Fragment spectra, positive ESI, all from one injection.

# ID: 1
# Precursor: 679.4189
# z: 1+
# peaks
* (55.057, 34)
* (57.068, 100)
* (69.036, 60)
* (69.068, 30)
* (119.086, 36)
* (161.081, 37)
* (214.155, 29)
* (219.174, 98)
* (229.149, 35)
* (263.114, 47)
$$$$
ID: [M+Na]+ of C39H60O8; best candidate, uncertain: CC(C)(C)c1cc(CCC(=O)OCC(CO)(CO)COC(=O)CCc2cc(C(C)(C)C)c(O)c(C(C)(C)C)c2)cc(C(C)(C)C)c1O. This ion alone may not settle the call. (p = 0.51). Retention 2.8 min.
Peak formulas, by exact mass: m/z 263.114 C11H19O7+; m/z 219.174 C15H23O+; m/z 161.081 C7H13O4+; m/z 119.086 C9H11+; m/z 57.068 C4H9+

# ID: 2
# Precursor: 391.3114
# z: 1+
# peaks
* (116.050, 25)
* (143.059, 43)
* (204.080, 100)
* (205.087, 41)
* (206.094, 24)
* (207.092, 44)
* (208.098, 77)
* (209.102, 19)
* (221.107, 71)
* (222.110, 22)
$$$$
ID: Tentative composition C27H39N2+. (p = 0.63). Retention 2.8 min.
Peak formulas, by exact mass: m/z 221.107 C15H13N2+; m/z 207.092 C14H11N2+; m/z 206.094 C15H12N+; m/z 204.080 C15H10N+; m/z 143.059 C9H7N2+; m/z 116.050 C8H6N+

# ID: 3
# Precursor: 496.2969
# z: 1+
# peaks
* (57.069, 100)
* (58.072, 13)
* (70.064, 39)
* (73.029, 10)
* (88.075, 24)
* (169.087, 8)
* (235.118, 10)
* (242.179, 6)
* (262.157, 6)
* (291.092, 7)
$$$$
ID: Tentative composition C28H44NNaO3P+. This ion alone may not settle the call. (p = 0.77). Retention 2.9 min.
Peak formulas, by exact mass: m/z 70.064 C4H8N+; m/z 57.069 C4H9+

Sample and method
Species: Antarctic bacteria
Instrument: Agilent QTOF
Sample metadata: treatment: lipopolysaccharide (LPS); medium: ISP4
Title: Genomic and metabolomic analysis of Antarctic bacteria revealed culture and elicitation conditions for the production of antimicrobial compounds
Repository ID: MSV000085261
